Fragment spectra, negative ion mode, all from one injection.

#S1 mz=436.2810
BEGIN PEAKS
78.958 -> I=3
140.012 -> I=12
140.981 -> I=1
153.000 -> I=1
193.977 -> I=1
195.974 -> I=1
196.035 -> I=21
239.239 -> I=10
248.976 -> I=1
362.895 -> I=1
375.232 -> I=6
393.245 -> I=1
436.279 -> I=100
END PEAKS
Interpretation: The ion is C21H43NO6P-. Likely class: Glycerophospholipids. Estimated probability 1.00. RT = 172 s Energy setting: 30.
Peak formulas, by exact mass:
78.958 = O3P-
140.012 = C2H7NO4P-
239.239 = C16H31O- loss of C5H12NO5P
375.232 = C19H36O5P- loss of C2H7NO
436.279 = C21H43NO6P- precursor

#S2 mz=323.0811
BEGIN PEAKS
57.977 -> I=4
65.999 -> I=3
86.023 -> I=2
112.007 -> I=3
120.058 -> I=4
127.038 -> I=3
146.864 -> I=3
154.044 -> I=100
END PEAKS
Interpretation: Formula candidates: C13H15N4O4S- (93% of fragment height). The first would be C13H16N4O4S as [M-H]-. Assuming C13H15N4O4S-: peaks explained: 154.044 C6H8N3S-, 57.977 CNS-. RT = 167 s Energy setting: 30.

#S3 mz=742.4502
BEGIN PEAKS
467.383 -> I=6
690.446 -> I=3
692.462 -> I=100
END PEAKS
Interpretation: A weak lead: LPC 32:6, C40H70NO7P, [M+Cl]-. Estimated probability 0.57. RT = 173 s Energy setting: 30.

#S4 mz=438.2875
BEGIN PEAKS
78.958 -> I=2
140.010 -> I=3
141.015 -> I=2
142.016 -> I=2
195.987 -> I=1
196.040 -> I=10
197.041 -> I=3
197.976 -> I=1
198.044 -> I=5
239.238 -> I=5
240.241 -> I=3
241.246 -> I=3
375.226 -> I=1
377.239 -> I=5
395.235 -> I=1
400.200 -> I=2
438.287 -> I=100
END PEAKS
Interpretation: Ion formula probably C21H43NO6P-. What was isolated is the M+2 isotope of that ion. RT = 181 s Energy setting: 30.

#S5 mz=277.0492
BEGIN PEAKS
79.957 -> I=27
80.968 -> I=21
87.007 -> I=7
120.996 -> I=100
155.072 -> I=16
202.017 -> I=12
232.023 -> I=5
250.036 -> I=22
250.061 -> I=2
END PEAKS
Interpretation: Ion formula probably C9H13N2O6S-. Estimated probability 0.51. RT = 182 s Energy setting: 30.
Peak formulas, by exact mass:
87.007 = C3H3O3- loss of C6H10N2O3S
120.996 = C3H5O3S- loss of C6H8N2O3
155.072 = C8H11O3- loss of CH2N2O3S
202.017 = C7H8NO4S- loss of C2H5NO2
250.036 = C8H12NO6S- loss of HCN

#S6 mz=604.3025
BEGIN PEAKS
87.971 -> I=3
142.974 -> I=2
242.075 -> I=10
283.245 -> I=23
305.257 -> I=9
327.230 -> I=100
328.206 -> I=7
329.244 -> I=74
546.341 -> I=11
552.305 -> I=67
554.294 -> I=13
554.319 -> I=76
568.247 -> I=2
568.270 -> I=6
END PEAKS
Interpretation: Formula candidates: C25H51NO13P- (92% of fragment height). RT = 175 s Energy setting: 30.

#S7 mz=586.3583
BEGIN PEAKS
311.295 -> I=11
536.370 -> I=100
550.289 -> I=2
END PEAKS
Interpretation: A weak lead: LPC 20:0, C28H58NO7P, [M+Cl]-. This scan alone may not settle the call. Estimated probability 0.67. RT = 179 s Energy setting: 30.
Peak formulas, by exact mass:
311.295 = C20H39O2-

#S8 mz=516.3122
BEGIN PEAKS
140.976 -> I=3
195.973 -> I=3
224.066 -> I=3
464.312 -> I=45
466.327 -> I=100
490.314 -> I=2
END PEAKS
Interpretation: Ion formula probably C24H50ClNO6P-. What was isolated is the M+2 isotope of that ion. Estimated probability 0.57. RT = 179 s Energy setting: 30.

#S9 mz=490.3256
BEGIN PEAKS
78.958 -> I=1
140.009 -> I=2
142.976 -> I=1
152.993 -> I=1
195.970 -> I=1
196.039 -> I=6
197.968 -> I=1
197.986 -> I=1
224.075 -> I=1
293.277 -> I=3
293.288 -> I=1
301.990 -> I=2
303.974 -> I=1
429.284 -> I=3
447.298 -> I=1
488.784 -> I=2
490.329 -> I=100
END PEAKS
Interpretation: Ion formula probably C25H49NO6P-. This ion alone may not settle the call. RT = 176 s Energy setting: 30.

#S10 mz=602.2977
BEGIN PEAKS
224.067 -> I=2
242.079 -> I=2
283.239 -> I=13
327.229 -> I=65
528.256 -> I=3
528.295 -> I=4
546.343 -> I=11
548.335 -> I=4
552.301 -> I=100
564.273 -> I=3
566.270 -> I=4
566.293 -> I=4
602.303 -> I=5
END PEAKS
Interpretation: Ion formula probably C30H50ClNO7P-. RT = 173 s Energy setting: 30.

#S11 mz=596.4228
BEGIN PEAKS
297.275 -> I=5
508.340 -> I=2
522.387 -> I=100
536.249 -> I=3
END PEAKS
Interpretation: Ion formula probably C30H63NO8P-. Estimated probability 0.61. RT = 183 s Energy setting: 30.
Structure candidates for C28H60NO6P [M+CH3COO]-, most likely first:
23% CCCCCCCCCCCCCCCCCCOCC(COP(=O)([O-])OCC[N+](C)(C)C)OCC
8% CC(C)CCCC(C)CCCC(C)CCCC(C)CCC(OP(=O)([O-])OCC[N+](C)(C)C)C(O)CO
69% not listed
Peak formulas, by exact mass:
522.387 = C27H57NO6P- loss of C3H6O2

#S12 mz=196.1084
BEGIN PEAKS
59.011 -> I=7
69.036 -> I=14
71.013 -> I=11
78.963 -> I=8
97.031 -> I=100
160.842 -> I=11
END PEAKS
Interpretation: Formula candidates: C9H14N3O2- (76% of fragment height); C7H19NO3P- (67% of fragment height). The first would be C9H15N3O2 as [M-H]-. Assuming C9H14N3O2-: main product ions: 97.031 C5H5O2-, 71.013 C3H3O2-, 69.036 C4H5O-. RT = 180 s Energy setting: 30.

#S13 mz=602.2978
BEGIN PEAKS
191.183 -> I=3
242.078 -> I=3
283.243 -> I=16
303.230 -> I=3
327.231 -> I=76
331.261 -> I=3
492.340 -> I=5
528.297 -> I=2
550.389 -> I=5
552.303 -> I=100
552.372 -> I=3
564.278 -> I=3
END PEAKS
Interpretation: Ion formula probably C30H50ClNO7P-. RT = 175 s Energy setting: 30.

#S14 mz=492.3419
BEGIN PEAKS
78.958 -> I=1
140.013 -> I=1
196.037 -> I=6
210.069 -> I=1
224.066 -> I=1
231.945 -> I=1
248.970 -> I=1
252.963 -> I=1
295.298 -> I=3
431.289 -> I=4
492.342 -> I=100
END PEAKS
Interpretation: Ion formula probably C25H51NO6P-. Likely class: Glycerophospholipids. Estimated probability 0.80. RT = 175 s Energy setting: 30.
Peak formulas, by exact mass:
78.958 = O3P-
196.037 = C5H11NO5P-
295.298 = C20H39O- loss of C5H12NO5P
431.289 = C23H44O5P- loss of C2H7NO
492.342 = C25H51NO6P- precursor

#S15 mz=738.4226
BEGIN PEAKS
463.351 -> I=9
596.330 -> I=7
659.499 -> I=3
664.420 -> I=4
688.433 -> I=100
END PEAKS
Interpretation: A weak lead: LPC 32:8, C40H66NO7P, [M+Cl]-. Estimated probability 0.57. RT = 175 s Energy setting: 30.
Peak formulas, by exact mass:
664.420 = C38H64ClNO4P- loss of C2H2O3

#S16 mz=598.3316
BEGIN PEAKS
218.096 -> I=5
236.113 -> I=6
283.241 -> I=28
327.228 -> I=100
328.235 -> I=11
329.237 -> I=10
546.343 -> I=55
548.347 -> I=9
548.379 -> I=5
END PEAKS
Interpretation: Formula candidates: C27H53NO11P- (92% of fragment height). RT = 170 s Energy setting: 30.

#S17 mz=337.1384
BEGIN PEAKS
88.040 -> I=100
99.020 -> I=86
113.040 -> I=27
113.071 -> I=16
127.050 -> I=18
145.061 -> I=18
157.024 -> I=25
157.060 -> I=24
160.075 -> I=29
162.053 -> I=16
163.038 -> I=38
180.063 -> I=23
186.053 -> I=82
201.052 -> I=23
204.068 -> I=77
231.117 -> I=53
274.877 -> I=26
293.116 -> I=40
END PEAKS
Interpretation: Ion C16H21N2O6-, likely [M-H]- of C16H22N2O6; structure open. Likely class: Carboxylic acids and derivatives. This scan alone may not settle the call. Estimated probability 0.91. RT = 182 s Energy setting: 30.
Structure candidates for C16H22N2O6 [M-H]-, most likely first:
17% CC(NC(=O)C(NC(=O)C(O)Cc1ccccc1)C(C)O)C(=O)O (in silico)
83% not listed
Peak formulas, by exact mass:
88.040 = C3H6NO2-
99.020 = C3H3N2O2-
113.040 = C9H5-
113.071 = C5H9N2O-
127.050 = C5H7N2O2-
145.061 = C5H9N2O3- loss of C11H12O3
157.024 = C5H5N2O4- loss of C11H16O2
157.060 = C6H9N2O3- loss of C10H12O3
160.075 = C10H10NO- loss of C6H11NO5
163.038 = C9H7O3- loss of C7H14N2O3
201.052 = C7H9N2O5- loss of C9H12O
293.116 = C14H17N2O5- loss of C2H4O

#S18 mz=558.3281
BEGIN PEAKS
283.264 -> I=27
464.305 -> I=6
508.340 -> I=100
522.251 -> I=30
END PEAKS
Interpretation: Likely the lipid LPC 18:0 (C26H54NO7P, [M+Cl]-). Estimated probability 0.82. RT = 173 s Energy setting: 30.
Peak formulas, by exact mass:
283.264 = C18H35O2-
464.305 = C24H48ClNO3P- loss of C2H6O4

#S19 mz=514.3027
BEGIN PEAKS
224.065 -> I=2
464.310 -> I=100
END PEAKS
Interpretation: Ion C24H50ClNO6P-, likely [M+Cl]- of C24H50NO6P; structure open. Estimated probability 0.71. RT = 178 s Energy setting: 30.

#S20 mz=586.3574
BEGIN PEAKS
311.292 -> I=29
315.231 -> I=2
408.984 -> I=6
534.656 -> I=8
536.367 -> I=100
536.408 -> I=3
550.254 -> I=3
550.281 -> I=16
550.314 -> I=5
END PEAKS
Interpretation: Ion formula probably C28H58ClNO7P-. This scan alone may not settle the call. RT = 177 s Energy setting: 30.

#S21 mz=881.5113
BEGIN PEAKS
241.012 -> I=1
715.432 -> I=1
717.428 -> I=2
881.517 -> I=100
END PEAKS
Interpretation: Ion formula probably C47H78O13P-. Estimated probability 0.50. RT = 179 s Energy setting: 30.

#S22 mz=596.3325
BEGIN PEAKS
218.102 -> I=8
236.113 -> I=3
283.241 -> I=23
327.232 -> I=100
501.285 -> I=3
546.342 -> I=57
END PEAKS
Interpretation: [M+Cl]- of C32H51NO7; a weak lead is LDGCC 22:6, CCC=CCC=CCC=CCC=CCC=CCC=CCCC(=O)OCC(O)COC(OCC[N+](C)(C)C)C(=O)[O-] or something close to it. Estimated probability 0.52. RT = 175 s Energy setting: 30.
Peak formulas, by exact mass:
218.102 = C9H16NO5-
283.241 = C21H31-
327.232 = C22H31O2-
546.342 = C31H48NO7- loss of CH3Cl

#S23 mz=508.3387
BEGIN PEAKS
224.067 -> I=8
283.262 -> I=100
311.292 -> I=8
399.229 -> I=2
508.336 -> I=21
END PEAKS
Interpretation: Ion C25H51NO7P-, likely [M-H]- of C25H52NO7P; structure open. Likely class: Glycerophospholipids. This scan alone may not settle the call. Estimated probability 0.92. RT = 183 s Energy setting: 30.
Structure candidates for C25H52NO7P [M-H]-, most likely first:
43% CCCCCCCCCCCCCCCCCC(=O)OCC(O)COP(=O)(O)OCCN(C)C
57% not listed
Peak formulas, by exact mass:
224.067 = C7H15NO5P-
283.262 = C18H35O2-
311.292 = C20H39O2- loss of C5H12NO5P
508.336 = C25H51NO7P- precursor

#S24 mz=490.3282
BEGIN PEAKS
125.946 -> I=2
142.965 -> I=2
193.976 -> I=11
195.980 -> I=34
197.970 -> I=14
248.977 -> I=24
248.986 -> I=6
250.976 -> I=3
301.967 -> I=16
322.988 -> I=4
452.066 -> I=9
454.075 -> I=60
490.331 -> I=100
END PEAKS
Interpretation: The ion is C25H49NO6P-. This scan alone may not settle the call. The spectrum may be mixed. RT = 166 s Energy setting: 30.

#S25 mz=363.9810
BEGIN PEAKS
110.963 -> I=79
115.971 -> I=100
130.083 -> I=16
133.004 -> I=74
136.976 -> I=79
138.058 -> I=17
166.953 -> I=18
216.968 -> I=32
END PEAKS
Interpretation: Reads as inorganic or metal-containing ion. Estimated probability 0.80. RT = 169 s Energy setting: 30.

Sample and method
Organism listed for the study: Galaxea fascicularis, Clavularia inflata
Acquired on: ABI Sciex 6600 TripleTOF
Study design: Two symbiotic corals, the stony coral Galaxea fascicularis and the soft coral Clavularia inflata, were exposed to acute heat stress (33 °C for 72 h) or kept at 27 °C. Whole holobiont metabolomes were compared to identify lineage-specific thermal responses.
Material: whole coral holobiont
Treatment: control (27 °C)
Method: HILIC, negative mode
Time: 72 h
This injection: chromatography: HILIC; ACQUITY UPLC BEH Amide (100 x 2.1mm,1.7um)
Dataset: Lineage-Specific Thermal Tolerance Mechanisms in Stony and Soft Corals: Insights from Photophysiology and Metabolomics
